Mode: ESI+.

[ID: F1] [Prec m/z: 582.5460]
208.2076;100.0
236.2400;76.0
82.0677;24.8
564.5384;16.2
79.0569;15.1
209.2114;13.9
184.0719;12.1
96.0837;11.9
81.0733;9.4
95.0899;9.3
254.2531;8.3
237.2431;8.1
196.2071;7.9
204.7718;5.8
Likely the lipid Cer 36:1;O3 (C36H71NO4, [M+H]+). Eluted at 5.8 min.
Assigned peaks: m/z 196.2071 C13H26N+; m/z 208.2076 C14H26N+; m/z 236.2400 C16H30N+; m/z 564.5384 C36H70NO3+ (loss of H2O)

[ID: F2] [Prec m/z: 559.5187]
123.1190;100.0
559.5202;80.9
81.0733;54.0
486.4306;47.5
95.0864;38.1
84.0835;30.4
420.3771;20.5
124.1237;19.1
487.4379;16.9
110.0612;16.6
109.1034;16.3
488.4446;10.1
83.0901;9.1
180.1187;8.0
Ion formula probably C36H67N2O2+. This ion alone may not settle the call. Eluted at 4.3 min.

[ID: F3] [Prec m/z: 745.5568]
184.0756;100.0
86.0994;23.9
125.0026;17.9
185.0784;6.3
Ion formula probably C41H79NO8P+. Eluted at 5.2 min.

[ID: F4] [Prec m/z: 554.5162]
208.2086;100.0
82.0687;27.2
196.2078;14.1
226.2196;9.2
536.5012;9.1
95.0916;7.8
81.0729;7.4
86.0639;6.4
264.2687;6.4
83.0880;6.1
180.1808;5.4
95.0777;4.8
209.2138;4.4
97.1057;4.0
The ion is C34H68NO4+. Much of the strong signal is not assigned to this ion. Eluted at 5.1 min.

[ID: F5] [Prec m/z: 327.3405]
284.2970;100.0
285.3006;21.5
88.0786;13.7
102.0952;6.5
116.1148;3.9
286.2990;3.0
Ion formula probably C20H43N2O+. This scan alone may not settle the call. Eluted at 3.7 min.
Assigned peaks: m/z 284.2970 C18H38NO+ (loss of C2H5N)

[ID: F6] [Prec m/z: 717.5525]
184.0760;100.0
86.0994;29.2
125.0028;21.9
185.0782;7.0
Ion formula probably C39H78N2O7P+. Eluted at 4.0 min.
Assigned peaks: m/z 184.0760 C12H10NO+

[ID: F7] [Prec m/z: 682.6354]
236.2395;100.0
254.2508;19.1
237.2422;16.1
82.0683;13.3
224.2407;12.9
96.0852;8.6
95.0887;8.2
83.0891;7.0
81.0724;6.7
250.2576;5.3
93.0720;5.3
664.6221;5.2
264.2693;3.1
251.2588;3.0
Tentatively the lipid Cer 42:1;O4 (C42H83NO5, [M+H]+). Eluted at 6.8 min.
Assigned peaks: m/z 236.2395 C16H30N+; m/z 254.2508 C16H32NO+; m/z 664.6221 C42H82NO4+ (loss of H2O)

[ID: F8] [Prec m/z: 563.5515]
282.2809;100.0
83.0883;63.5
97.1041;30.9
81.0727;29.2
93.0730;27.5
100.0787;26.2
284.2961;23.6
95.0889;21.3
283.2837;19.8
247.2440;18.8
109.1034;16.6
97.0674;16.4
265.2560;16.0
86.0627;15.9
The ion is C36H71N2O2+. Much of the strong signal is not assigned to this ion. Eluted at 3.7 min.

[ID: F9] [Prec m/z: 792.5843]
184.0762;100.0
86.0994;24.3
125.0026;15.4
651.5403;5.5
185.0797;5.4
Likely the lipid PC O-38:6 (C46H82NO7P, [M+H]+). Eluted at 5.8 min.
Assigned peaks: m/z 184.0762 C12H10NO+; m/z 651.5403 C43H71O4+ (loss of C3H12NO3P)

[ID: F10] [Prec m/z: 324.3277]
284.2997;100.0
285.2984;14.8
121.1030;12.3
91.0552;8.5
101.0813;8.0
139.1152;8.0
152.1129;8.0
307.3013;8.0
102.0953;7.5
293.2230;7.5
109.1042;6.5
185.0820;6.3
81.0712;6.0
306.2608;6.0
Ion formula probably C21H42NO+. This scan alone may not settle the call. Much of the strong signal is not assigned to this ion. Eluted at 4.1 min.

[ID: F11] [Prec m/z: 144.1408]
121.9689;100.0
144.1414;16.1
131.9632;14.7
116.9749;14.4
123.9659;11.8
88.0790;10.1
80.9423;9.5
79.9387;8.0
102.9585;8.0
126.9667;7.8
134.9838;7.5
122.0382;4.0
Likely inorganic or metal-containing ion. Eluted at 3.8 min.

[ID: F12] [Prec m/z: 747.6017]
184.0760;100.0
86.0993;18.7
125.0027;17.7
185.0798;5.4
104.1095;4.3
Formula candidates: C41H84N2O7P+ 0.09. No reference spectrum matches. Eluted at 5.1 min.

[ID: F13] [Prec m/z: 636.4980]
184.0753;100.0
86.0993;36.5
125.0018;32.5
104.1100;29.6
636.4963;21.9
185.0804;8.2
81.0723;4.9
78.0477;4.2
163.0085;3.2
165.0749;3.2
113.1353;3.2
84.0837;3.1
Tentatively the lipid LPC 26:0 (C34H70NO7P, [M+H]+). Eluted at 4.6 min.

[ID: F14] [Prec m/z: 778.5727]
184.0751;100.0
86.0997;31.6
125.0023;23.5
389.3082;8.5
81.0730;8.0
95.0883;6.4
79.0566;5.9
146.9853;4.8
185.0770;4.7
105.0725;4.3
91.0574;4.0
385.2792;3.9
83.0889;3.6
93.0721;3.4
Ion formula probably C45H81NO7P+. Eluted at 6.4 min.
Assigned peaks: m/z 146.9853 C4H4O4P+

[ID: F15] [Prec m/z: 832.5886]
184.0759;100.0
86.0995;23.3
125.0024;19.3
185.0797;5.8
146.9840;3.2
Likely formula C48H82NO8P ([M+H]+, ion C48H83NO8P+). Likely class: Glycerophospholipids. This scan alone may not settle the call. Eluted at 5.9 min.
Assigned peaks: m/z 184.0759 C12H10NO+

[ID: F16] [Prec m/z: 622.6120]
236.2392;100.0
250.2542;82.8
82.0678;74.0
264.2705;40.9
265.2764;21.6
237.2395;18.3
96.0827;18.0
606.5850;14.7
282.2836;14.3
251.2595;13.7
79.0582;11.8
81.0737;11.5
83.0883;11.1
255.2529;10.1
Tentatively the lipid Cer 40:1;O2 (C40H79NO3, [M+H]+). Eluted at 7.1 min.
Assigned peaks: m/z 236.2392 C16H30N+; m/z 250.2542 C17H32N+; m/z 264.2705 C18H34N+; m/z 606.5850 C39H76NO3+ (loss of CH4)

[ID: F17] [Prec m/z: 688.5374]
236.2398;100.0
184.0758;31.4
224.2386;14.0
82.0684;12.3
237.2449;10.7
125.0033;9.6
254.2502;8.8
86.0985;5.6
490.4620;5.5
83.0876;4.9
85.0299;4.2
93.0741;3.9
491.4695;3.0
Formula candidates: C38H74NO9+ 0.40. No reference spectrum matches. Eluted at 4.3 min.

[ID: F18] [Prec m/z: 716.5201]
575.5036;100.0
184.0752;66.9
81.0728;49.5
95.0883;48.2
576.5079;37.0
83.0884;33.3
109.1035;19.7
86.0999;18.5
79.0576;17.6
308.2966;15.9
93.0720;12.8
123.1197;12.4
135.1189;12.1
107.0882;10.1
Ion formula probably C39H75NO8P+. This scan alone may not settle the call. Eluted at 5.4 min.
Assigned peaks: m/z 308.2966 C20H38NO+; m/z 575.5036 C37H67O4+ (loss of C2H8NO4P)

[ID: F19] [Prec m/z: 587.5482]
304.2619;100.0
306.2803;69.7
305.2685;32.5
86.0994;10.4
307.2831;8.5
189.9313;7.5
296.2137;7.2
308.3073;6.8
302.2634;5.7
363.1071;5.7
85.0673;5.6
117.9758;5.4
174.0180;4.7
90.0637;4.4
Ion formula probably C36H72N2NaO2+. This ion alone may not settle the call. Eluted at 3.7 min.

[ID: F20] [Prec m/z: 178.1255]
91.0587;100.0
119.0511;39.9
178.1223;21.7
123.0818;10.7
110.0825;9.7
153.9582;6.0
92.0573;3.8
Neutral losses: C3H9N to 119.0511. Fragments with one fitting formula: 123.0818 C8H11O+. Formula: undetermined. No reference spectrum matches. Eluted at 4.0 min.

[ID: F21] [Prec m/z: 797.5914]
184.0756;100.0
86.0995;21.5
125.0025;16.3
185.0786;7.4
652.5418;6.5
Ion formula probably C45H83NO8P+. Eluted at 5.9 min.

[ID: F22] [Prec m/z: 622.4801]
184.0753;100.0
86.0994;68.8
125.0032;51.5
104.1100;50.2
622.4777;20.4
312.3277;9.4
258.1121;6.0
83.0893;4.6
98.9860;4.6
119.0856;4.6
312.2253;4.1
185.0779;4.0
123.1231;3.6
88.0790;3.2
The ion is C33H69NO7P+. Eluted at 4.3 min.
Assigned peaks: m/z 119.0856 C9H11+; m/z 312.3277 C20H42NO+; m/z 622.4777 C33H69NO7P+ precursor

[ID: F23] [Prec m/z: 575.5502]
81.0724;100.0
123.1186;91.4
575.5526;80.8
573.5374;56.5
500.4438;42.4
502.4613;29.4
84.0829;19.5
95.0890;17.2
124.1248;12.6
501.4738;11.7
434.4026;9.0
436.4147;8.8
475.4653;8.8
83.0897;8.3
Fragments with one fitting formula: 123.1186 C9H15+. Formula: undetermined. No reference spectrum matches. Eluted at 4.8 min.

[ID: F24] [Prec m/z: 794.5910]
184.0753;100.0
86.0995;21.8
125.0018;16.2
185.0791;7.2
Tentatively the lipid PC O-34:1;O3 (C42H84NO10P, [M+H]+). Eluted at 6.5 min.

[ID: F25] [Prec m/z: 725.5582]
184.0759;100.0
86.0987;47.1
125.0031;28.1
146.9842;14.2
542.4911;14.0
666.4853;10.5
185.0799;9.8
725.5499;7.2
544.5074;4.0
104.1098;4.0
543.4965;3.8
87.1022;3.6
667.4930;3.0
Likely the lipid SM 36:4;O2 (C41H77N2O6P, [M+H]+). Eluted at 4.6 min.
Assigned peaks: m/z 146.9842 C4H4O4P+; m/z 184.0759 C12H10NO+; m/z 544.5074 C36H66NO2+ (loss of C5H12NO4P); m/z 666.4853 C38H69NO6P+ (loss of C3H9N)

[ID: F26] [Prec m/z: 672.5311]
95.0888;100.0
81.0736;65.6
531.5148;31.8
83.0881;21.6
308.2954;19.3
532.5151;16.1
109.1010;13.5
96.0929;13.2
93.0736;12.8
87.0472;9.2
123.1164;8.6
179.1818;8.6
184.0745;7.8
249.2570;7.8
Ion formula probably C38H75NO6P+. This scan alone may not settle the call. Much of the strong signal is not assigned to this ion. Eluted at 5.9 min.

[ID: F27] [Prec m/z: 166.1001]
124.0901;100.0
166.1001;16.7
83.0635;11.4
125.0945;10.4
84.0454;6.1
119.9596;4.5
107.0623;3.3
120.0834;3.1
Likely formula C8H11N3O ([M+H]+, ion C8H12N3O+). Much of the strong signal is not assigned to this ion. Eluted at 7.2 min.

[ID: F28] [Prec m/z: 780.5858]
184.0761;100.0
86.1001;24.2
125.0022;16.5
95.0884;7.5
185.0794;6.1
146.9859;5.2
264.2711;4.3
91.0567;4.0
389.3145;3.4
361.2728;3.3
Ion formula probably C45H83NO7P+. Eluted at 7.1 min.
Assigned peaks: m/z 146.9859 C4H4O4P+; m/z 184.0761 C12H10NO+; m/z 264.2711 C18H34N+

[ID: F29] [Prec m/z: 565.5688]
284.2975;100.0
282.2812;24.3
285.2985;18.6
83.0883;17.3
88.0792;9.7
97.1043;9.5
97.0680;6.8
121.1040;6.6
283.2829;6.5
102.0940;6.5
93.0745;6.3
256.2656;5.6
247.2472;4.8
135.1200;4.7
The ion is C36H73N2O2+. This scan alone may not settle the call. Eluted at 3.8 min.
Candidates for C36H72N2O2 [M+H]+, with the chance of each: CCCCCCCCCCCCCCCCCC(=O)NC(C)NC(=O)CCCCCCCCCCCCCCC (in silico) 0.12; other 0.88
Assigned peaks: m/z 256.2656 C16H34NO+; m/z 282.2812 C18H36NO+; m/z 284.2975 C18H38NO+

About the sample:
Species: Mus musculus
Instrument: maXis
Study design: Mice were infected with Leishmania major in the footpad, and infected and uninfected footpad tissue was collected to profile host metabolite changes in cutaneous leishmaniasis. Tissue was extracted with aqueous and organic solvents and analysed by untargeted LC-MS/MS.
Material: ear tissue
Data set: Molecular changes associated with cutaneous leishmaniasis
